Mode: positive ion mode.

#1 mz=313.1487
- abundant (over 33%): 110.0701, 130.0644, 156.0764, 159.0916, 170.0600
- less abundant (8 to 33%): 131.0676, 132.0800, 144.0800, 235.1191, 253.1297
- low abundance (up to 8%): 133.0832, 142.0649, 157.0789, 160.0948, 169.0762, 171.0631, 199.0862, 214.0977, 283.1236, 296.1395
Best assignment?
Neutral losses: C2H4O2 to 253.1297, C8H13NO5 to 110.0701. Candidate ion formulas, none certain: C13H21N4O5+ 0.10. It comes off at 334 s.

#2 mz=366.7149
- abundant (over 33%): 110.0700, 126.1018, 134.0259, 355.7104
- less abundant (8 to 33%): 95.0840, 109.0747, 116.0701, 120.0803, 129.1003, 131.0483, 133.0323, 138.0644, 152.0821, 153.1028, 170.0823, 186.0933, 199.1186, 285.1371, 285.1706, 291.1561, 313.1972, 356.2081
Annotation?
Small ions: 116.0701 C5H10NO2+. It comes off at 304 s.

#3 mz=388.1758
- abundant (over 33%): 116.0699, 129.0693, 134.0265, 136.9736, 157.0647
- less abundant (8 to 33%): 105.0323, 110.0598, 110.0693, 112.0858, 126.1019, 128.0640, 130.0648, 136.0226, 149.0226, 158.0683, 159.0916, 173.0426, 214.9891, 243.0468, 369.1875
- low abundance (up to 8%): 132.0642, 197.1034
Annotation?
Small ions: 132.0642 C5H10NO3+, 116.0699 C5H10NO2+. It comes off at 310 s.

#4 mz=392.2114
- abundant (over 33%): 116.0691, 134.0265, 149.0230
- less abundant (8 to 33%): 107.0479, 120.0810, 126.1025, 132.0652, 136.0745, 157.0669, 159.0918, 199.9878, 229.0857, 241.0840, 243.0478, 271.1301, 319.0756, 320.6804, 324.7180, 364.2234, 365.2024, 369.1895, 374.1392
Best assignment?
Neutral losses: HCN to 365.2024. Small ions: 116.0691 C5H10NO2+. It comes off at 315 s.

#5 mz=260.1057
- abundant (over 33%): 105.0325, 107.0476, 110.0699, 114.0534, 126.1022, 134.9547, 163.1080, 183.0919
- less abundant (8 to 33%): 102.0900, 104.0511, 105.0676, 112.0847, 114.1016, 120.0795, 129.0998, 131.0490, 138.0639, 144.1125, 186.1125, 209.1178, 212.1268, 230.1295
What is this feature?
Candidate ion formulas, none certain: C10H18N3O3S+ 0.11. It comes off at 292 s.

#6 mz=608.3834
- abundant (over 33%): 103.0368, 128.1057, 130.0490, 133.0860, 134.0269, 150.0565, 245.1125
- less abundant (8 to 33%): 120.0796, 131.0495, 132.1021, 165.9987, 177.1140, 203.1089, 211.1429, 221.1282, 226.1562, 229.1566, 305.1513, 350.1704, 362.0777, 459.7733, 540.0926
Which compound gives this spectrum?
Composition C26H58NO14+; not identified further. This scan alone may not settle the call. It comes off at 309 s.

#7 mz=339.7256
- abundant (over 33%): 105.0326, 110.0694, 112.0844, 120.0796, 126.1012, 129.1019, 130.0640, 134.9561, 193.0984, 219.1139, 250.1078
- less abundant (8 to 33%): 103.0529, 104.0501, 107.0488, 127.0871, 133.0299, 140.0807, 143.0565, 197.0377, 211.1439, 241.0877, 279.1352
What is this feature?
Unknown. It comes off at 300 s.

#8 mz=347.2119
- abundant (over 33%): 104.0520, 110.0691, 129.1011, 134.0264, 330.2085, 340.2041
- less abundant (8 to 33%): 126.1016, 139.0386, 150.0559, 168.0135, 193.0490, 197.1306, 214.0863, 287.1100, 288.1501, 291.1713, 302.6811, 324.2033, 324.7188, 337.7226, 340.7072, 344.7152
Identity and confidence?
No annotation. It comes off at 279 s.

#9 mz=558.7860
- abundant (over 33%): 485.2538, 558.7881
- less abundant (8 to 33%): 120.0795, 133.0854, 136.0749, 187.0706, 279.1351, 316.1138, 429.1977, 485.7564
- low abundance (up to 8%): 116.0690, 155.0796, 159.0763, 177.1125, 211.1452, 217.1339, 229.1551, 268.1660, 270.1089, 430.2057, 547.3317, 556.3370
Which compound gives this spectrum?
Small ions: 116.0690 C5H10NO2+. It comes off at 294 s.

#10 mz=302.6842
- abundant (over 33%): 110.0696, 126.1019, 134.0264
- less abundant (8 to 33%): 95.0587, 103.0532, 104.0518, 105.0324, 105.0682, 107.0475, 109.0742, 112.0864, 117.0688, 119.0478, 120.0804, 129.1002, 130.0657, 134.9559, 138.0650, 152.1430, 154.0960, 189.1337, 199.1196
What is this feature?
Unknown. It comes off at 284 s.

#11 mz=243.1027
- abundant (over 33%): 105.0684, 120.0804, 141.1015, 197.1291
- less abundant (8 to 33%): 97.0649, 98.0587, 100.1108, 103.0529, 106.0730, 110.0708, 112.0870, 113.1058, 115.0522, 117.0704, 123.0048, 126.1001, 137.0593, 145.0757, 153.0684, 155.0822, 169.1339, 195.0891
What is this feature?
Unknown. It comes off at 314 s.

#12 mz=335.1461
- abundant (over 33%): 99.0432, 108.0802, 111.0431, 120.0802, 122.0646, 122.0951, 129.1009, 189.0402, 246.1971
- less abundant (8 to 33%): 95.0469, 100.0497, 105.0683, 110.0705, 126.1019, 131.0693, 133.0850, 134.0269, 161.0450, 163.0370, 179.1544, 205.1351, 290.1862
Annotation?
[M+H]+ of C14H26N2O3S2; best candidate, uncertain: Lipoyllysine, NC(CCCCNC(=O)CCCCC1CCSS1)C(=O)O. This scan alone may not settle the call. Estimated probability 0.60. It comes off at 308 s.
Annotated peaks: m/z 205.1351 C9H21N2OS+; m/z 189.0402 C8H13OS2+; m/z 179.1544 C11H19N2+; m/z 163.0370 C9H7O3+; m/z 161.0450 C7H13S2+; m/z 134.0269 C4H8NO2S+; m/z 131.0693 C6H11O3+; m/z 129.1009 C6H13N2O+; m/z 122.0951 C8H12N+; m/z 120.0802 C8H10N+; m/z 111.0431 C6H7O2+; m/z 108.0802 C7H10N+; m/z 105.0683 C8H9+; m/z 99.0432 C5H7O2+; m/z 95.0469 C6H7O+
Possible structures for C14H26N2O3S2 [M+H]+ (probability): 0.60 Lipoyllysine, NC(CCCCNC(=O)CCCCC1CCSS1)C(=O)O; 0.40 other

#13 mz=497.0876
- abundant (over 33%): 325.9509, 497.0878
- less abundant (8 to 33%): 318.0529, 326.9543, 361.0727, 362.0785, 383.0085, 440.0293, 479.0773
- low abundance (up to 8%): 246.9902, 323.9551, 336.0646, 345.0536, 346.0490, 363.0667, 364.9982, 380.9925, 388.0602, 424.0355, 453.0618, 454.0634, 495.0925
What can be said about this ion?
Neutral losses: H2O to 479.0773. Candidate ion formulas, none certain: C15H22N4O13P+ 0.26. It comes off at 333 s.

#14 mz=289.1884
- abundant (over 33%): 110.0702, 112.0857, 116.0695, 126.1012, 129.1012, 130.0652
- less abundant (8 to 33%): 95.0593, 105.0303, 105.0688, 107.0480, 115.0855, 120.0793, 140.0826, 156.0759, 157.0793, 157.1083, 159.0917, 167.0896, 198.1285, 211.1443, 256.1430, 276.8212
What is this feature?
Neutral losses: C6H6 to 211.1443. Small ions: 116.0695 C5H10NO2+, 115.0855 C5H11N2O+. It comes off at 278 s.

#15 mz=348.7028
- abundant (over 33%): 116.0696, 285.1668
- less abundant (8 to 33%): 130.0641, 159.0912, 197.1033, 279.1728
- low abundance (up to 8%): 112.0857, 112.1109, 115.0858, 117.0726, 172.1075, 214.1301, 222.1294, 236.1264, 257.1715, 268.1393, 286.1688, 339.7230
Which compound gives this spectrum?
Small ions: 116.0696 C5H10NO2+, 115.0858 C5H11N2O+, 112.1109 C7H14N+. It comes off at 286 s.

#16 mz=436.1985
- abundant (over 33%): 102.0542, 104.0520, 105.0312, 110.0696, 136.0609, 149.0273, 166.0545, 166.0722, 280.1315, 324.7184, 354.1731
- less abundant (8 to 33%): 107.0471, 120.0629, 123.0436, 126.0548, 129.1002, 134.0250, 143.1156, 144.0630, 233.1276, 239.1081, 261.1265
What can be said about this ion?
Small ions: 120.0629 C4H10NO3+, 102.0542 C4H8NO2+. It comes off at 316 s.

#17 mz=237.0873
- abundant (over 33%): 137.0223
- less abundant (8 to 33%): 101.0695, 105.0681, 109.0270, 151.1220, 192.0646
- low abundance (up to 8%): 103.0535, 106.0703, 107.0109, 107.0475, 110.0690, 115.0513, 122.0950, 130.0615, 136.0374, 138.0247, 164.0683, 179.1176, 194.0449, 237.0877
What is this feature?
[M+H]+ of C11H12N2O4; best candidate, uncertain: CC1OC(c2cccc(O)c2O)=NC1C(N)=O. Estimated probability 0.63. It comes off at 319 s.
Annotated peaks: m/z 237.0877 C11H13N2O4+ (precursor); m/z 194.0449 C9H8NO4+; m/z 192.0646 C10H10NO3+; m/z 164.0683 C9H10NO2+; m/z 137.0223 C7H5O3+; m/z 136.0374 C7H6NO2+; m/z 115.0513 C4H7N2O2+; m/z 109.0270 C6H5O2+; m/z 105.0681 C8H9+; m/z 103.0535 C8H7+; m/z 101.0695 C4H9N2O+
Possible structures for C11H12N2O4 [M+H]+ (probability): 0.63 CC1OC(c2cccc(O)c2O)=NC1C(N)=O; 0.37 other

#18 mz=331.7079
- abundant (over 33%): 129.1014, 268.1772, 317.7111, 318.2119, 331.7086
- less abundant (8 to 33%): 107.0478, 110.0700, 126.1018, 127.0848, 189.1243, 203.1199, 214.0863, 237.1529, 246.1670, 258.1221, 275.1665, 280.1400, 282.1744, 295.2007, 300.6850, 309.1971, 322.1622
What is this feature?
No annotation. It comes off at 290 s.

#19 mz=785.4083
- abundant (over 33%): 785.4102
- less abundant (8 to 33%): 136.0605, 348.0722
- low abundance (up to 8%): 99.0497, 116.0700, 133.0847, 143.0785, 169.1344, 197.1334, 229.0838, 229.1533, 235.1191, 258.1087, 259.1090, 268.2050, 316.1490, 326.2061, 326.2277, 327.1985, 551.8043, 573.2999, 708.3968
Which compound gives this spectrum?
Small ions: 169.1344 C9H17N2O+, 116.0700 C5H10NO2+. It comes off at 324 s.

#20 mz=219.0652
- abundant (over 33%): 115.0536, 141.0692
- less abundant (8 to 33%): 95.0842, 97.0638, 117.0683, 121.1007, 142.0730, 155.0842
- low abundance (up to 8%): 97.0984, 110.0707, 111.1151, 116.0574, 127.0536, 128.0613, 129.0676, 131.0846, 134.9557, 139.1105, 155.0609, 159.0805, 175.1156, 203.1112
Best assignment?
C12H11O4+; most likely C12H10O4 as [M+H]+. No structure assigned. This scan alone may not settle the call. Estimated probability 0.78. It comes off at 310 s.
Annotated peaks: m/z 141.0692 C11H9+; m/z 131.0846 C10H11+; m/z 129.0676 C10H9+; m/z 127.0536 C10H7+; m/z 117.0683 C9H9+; m/z 115.0536 C9H7+
Possible structures for C12H10O4 [M+H]+ (probability): 0.15 4-hydroxy-6-[(4-hydroxyphenyl)methyl]pyran-2-one, O=c1cc(O)cc(Cc2ccc(O)cc2)o1; 0.09 O=c1cc(O)cc(Cc2cccc(O)c2)o1 (in silico); 0.76 other

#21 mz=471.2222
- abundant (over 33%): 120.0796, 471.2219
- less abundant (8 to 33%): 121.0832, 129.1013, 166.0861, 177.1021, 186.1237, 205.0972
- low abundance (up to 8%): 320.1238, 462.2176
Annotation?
C24H31N4O6+; most likely C24H30N4O6 as [M+H]+. No structure assigned. Estimated probability 0.80. It comes off at 284 s.
Annotated peaks: m/z 471.2219 C24H31N4O6+ (precursor); m/z 205.0972 C11H13N2O2+; m/z 186.1237 C8H16N3O2+; m/z 177.1021 C10H13N2O+; m/z 166.0861 C9H12NO2+; m/z 129.1013 C6H13N2O+; m/z 120.0796 C8H10N+

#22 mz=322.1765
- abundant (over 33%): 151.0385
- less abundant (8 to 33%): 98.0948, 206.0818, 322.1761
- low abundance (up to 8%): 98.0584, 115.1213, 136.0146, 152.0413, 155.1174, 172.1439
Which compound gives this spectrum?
Small ions: 98.0948 C6H12N+. Candidate ion formulas, none certain: C13H28N3O4S+ 0.22; C16H24N3O4+ 0.19. It comes off at 322 s.

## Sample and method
Sample origin: Photorhabdus or Xenorhabdus
Instrument: impact
Preparation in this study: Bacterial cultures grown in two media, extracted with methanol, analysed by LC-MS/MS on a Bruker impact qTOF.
Sample: method: Bruker impact qTOF LC-MS/MS; material: bacterial culture extract; extract: methanol
Title: PhotoXeno Thai screen
MassIVE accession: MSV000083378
